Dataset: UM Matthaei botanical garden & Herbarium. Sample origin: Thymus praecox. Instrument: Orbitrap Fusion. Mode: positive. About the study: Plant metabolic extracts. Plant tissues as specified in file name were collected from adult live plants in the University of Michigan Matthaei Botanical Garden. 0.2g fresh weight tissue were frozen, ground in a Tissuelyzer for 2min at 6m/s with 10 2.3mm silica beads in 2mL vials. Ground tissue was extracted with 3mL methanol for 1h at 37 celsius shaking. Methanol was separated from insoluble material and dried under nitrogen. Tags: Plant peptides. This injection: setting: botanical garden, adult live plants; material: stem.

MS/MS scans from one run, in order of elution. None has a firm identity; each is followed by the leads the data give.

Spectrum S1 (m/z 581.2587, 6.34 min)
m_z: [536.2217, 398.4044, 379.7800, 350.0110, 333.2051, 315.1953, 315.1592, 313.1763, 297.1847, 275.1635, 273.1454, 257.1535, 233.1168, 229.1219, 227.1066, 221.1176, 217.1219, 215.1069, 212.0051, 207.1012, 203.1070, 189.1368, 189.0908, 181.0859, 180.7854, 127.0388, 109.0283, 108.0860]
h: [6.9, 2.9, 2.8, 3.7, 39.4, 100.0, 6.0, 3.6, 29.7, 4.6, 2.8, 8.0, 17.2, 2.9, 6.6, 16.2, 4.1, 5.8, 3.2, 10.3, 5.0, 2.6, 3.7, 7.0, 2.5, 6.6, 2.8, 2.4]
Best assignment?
C29H41O12+; most likely C29H40O12 as [M+H]+. No structure assigned.
Assigned peaks: 127.0388 C6H7O3+ | 181.0859 C10H13O3+ | 203.1070 C13H15O2+ | 207.1012 C12H15O3+ | 215.1069 C14H15O2+ | 217.1219 C14H17O2+ | 221.1176 C13H17O3+ | 227.1066 C15H15O2+ | 233.1168 C14H17O3+ | 257.1535 C17H21O2+ | 275.1635 C17H23O3+ | 297.1847 C20H25O2+ | 315.1592 C19H23O4+ | 315.1953 C20H27O3+ | 333.2051 C20H29O4+

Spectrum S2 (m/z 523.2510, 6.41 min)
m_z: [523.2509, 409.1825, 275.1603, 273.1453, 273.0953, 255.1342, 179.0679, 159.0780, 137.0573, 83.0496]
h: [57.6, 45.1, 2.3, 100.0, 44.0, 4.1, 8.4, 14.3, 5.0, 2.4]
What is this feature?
C25H40NaO10+; most likely C25H40O10 as [M+Na]+. No structure assigned.
Assigned peaks: 137.0573 C6H10NaO2+ | 159.0780 C9H12NaO+ | 179.0679 C8H12NaO3+ | 255.1342 C15H20NaO2+ | 273.1453 C15H22NaO3+ | 409.1825 C19H30NaO8+ (loss of C6H10O2) | 523.2509 C25H40NaO10+ (precursor)

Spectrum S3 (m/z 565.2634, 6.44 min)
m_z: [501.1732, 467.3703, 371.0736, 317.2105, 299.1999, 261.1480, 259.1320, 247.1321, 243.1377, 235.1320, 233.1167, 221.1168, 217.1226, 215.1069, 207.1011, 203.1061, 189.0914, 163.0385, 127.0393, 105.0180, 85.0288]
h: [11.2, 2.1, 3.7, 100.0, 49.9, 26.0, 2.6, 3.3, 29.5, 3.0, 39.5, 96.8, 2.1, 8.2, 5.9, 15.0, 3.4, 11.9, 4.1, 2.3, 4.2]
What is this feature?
C29H41O11+; most likely C29H40O11 as [M+H]+. No structure assigned.
Assigned peaks: 85.0288 C4H5O2+ | 127.0393 C6H7O3+ | 163.0385 C9H7O3+ | 203.1061 C13H15O2+ | 207.1011 C12H15O3+ | 215.1069 C14H15O2+ | 221.1168 C13H17O3+ | 233.1167 C14H17O3+ | 243.1377 C16H19O2+ | 261.1480 C16H21O3+ | 299.1999 C20H27O2+ | 317.2105 C20H29O3+

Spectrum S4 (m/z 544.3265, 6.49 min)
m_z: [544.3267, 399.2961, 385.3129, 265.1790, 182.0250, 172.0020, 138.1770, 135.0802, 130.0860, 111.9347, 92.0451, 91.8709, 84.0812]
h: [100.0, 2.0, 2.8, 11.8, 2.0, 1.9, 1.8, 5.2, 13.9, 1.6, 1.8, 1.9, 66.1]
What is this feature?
Tentative composition C31H46NO7+.
Assigned peaks: 84.0812 C5H10N+ | 130.0860 C6H12NO2+ | 135.0802 C9H11O+ | 265.1790 C16H25O3+ | 544.3267 C31H46NO7+ (precursor)

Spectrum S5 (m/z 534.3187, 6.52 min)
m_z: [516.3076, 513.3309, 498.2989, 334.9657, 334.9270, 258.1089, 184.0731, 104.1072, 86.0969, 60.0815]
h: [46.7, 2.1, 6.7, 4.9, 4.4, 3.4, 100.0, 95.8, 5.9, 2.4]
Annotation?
Likely the lipid PC 18:2 (C26H48NO8P, [M+H]+).
Assigned peaks: 86.0969 C5H12N+ | 104.1072 C5H14NO+ | 184.0731 C5H15NO4P+ | 498.2989 C26H45NO6P+ (loss of 2 H2O) | 516.3076 C26H47NO7P+ (loss of H2O)

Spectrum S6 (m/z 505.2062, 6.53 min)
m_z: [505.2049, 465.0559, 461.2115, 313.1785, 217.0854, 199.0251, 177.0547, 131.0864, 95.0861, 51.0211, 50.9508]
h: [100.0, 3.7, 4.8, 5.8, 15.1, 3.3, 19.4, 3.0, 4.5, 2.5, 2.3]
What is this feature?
Tentative composition C24H34NaO10+. A better scan would help confirm this.
Assigned peaks: 95.0861 C7H11+ | 177.0547 C10H9O3+ | 217.0854 C13H13O3+ | 461.2115 C23H34NaO8+ (loss of CO2) | 505.2049 C24H34NaO10+ (precursor)

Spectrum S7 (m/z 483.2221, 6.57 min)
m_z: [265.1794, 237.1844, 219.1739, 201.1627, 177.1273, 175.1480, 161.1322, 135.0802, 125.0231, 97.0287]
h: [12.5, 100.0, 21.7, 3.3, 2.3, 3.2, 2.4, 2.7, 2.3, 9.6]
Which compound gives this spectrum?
Tentative composition C24H35O10+. Class: Prenol lipids.
Assigned peaks: 97.0287 C5H5O2+ | 219.1739 C15H23O+ | 237.1844 C15H25O2+ | 265.1794 C16H25O3+

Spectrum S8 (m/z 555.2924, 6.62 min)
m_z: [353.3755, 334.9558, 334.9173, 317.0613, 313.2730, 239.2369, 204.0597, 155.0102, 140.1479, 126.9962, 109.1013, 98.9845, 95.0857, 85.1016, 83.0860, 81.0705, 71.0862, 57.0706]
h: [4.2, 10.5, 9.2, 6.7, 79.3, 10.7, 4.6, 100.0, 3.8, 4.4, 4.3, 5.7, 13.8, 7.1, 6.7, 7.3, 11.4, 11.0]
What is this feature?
Likely the lipid LPI 16:0 (C25H49O12P, [M+H-H2O]+).
Assigned peaks: 57.0706 C4H9+ | 71.0862 C5H11+ | 81.0705 C6H9+ | 83.0860 C6H11+ | 85.1016 C6H13+ | 95.0857 C7H11+ | 98.9845 H4O4P+ | 109.1013 C8H13+ | 155.0102 C3H8O5P+ | 239.2369 C16H31O+ | 313.2730 C19H37O3+ | 317.0613 C9H18O10P+

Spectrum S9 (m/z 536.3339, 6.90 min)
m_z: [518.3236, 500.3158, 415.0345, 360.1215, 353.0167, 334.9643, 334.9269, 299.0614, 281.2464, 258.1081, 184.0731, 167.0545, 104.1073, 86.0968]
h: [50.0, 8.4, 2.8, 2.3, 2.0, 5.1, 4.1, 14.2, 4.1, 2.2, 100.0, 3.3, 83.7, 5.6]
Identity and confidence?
A weak lead: LPC 18:2;O, C26H50NO8P, [M+H]+.
Assigned peaks: 86.0968 C5H12N+ | 104.1073 C5H14NO+ | 184.0731 C5H15NO4P+ | 281.2464 C18H33O2+ | 518.3236 C26H49NO7P+ (loss of H2O)

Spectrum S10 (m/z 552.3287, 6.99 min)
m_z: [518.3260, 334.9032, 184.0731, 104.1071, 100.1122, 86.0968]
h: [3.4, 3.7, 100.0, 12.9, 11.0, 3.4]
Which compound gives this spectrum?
A weak lead: LPC 18:2;O2, C26H50NO9P, [M+H]+.
Assigned peaks: 100.1122 C6H14N+ | 104.1071 C5H14NO+ | 184.0731 C5H15NO4P+

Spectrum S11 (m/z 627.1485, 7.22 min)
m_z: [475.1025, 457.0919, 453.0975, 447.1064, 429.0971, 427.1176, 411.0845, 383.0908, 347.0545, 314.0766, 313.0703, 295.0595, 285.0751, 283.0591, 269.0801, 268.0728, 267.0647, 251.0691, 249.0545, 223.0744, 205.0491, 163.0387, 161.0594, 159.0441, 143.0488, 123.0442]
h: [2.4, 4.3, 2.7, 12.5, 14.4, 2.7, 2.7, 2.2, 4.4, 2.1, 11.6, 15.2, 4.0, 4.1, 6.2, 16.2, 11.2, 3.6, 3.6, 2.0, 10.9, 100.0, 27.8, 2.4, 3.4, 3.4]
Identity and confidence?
Tentative composition C34H27O12+.
Assigned peaks: 161.0594 C10H9O2+ | 163.0387 C9H7O3+ | 205.0491 C11H9O4+ | 267.0647 C16H11O4+ | 268.0728 C16H12O4+• | 269.0801 C16H13O4+ | 283.0591 C16H11O5+ | 285.0751 C16H13O5+ | 295.0595 C17H11O5+ | 313.0703 C17H13O6+ | 347.0545 C20H11O6+ | 429.0971 C25H17O7+ (loss of C9H10O5) | 447.1064 C25H19O8+ (loss of C9H8O4) | 457.0919 C26H17O8+ (loss of C8H10O4)

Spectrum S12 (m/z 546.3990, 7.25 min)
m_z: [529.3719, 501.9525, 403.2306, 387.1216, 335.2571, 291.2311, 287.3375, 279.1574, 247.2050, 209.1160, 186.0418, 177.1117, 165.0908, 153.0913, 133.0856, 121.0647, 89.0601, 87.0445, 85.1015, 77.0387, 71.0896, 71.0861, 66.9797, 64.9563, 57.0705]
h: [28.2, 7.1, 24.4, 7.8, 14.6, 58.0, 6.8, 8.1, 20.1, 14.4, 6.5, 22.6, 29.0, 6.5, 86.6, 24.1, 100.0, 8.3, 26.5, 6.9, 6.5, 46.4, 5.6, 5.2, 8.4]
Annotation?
[M+NH4]+ of C29H52O8; best candidate, uncertain: CCCCCCCCCc1ccc(OCCOCCOCCOCCOCCOCCOCCO)cc1. Class: Phenol ethers.
Assigned peaks: 57.0705 C4H9+ | 71.0861 C5H11+ | 77.0387 C6H5+ | 85.1015 C6H13+ | 87.0445 C4H7O2+ | 121.0647 C8H9O+ | 153.0913 C9H13O2+ | 165.0908 C10H13O2+ | 209.1160 C12H17O3+ | 247.2050 C17H27O+ | 279.1574 C16H23O4+ | 291.2311 C19H31O2+ | 403.2306 C20H35O8+ (loss of C9H21N) | 529.3719 C29H53O8+ (loss of NH3)
Structure candidates for C29H52O8 [M+NH4]+, most likely first: CCCCCCCCCc1ccc(OCCOCCOCCOCCOCCOCCOCCO)cc1, p=0.54 | CCCCCCC(C)(C)c1ccc(OCCOCCOCCOCCOCCOCCOCCO)cc1, p=0.09 | CCC(C)CCC(CC)c1ccc(OCCOCCOCCOCCOCCOCCOCCO)cc1, p=0.04 | none of these, p=0.33

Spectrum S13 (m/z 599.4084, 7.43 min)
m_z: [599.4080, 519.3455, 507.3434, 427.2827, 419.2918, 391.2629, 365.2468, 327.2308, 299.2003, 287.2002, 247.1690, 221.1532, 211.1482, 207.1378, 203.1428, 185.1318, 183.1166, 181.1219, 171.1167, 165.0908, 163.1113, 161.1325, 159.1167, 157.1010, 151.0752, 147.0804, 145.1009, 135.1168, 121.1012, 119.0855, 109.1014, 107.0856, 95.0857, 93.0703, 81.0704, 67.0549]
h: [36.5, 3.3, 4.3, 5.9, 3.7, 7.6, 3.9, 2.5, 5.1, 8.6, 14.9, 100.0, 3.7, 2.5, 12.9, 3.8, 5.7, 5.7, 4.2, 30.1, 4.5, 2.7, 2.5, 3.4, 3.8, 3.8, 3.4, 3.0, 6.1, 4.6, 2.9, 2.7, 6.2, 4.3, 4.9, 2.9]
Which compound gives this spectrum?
Tentative composition C40H55O4+.
Assigned peaks: 81.0704 C6H9+ | 93.0703 C7H9+ | 95.0857 C7H11+ | 119.0855 C9H11+ | 121.1012 C9H13+ | 163.1113 C11H15O+ | 165.0908 C10H13O2+ | 171.1167 C13H15+ | 181.1219 C11H17O2+ | 183.1166 C14H15+ | 203.1428 C14H19O+ | 221.1532 C14H21O2+ | 247.1690 C16H23O2+ | 287.2002 C19H27O2+ | 299.2003 C20H27O2+ | 391.2629 C27H35O2+ | 427.2827 C27H39O4+ (loss of C13H16) | 599.4080 C40H55O4+ (precursor)

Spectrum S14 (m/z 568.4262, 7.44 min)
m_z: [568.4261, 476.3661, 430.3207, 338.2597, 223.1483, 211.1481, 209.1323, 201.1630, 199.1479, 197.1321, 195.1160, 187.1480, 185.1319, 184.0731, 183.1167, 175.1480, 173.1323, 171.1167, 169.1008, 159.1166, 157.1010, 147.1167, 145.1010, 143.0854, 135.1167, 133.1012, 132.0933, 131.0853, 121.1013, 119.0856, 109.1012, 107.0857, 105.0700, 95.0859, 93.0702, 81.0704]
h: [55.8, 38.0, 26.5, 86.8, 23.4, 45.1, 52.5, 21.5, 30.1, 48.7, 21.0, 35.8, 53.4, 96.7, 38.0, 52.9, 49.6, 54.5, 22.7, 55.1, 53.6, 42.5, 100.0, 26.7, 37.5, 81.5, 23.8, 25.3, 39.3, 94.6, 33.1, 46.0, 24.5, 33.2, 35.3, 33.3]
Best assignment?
By mass alone: 173.1323 C13H17+, 171.1167 C13H15+, 169.1008 C13H13+, 159.1166 C12H15+, 157.1010 C12H13+, 147.1167 C11H15+, 145.1010 C11H13+, 143.0854 C11H11+, 135.1167 C10H15+, 133.1012 C10H13+, 131.0853 C10H11+, 121.1013 C9H13+, 119.0856 C9H11+, 109.1012 C8H13+, 107.0857 C8H11+, 105.0700 C8H9+, 95.0859 C7H11+, 93.0702 C7H9+, 81.0704 C6H9+.

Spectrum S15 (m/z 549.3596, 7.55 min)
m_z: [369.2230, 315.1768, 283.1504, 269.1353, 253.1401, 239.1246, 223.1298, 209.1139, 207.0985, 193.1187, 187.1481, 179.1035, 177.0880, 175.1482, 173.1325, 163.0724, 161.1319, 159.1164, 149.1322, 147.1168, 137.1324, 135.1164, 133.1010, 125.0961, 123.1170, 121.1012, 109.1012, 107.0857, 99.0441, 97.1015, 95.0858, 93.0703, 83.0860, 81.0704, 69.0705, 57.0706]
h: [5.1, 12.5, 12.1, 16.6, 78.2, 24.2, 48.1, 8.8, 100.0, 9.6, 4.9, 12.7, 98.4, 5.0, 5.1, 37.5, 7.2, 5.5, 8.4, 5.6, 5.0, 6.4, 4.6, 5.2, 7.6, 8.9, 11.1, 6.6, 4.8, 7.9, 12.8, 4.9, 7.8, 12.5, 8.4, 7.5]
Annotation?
By mass alone: 173.1325 C13H17+, 161.1319 C12H17+, 159.1164 C12H15+, 149.1322 C11H17+, 147.1168 C11H15+, 137.1324 C10H17+, 135.1164 C10H15+, 125.0961 C8H13O+, 123.1170 C9H15+, 121.1012 C9H13+, 109.1012 C8H13+, 107.0857 C8H11+, 97.1015 C7H13+, 95.0858 C7H11+, 83.0860 C6H11+, 81.0704 C6H9+, 69.0705 C5H9+, 57.0706 C4H9+.
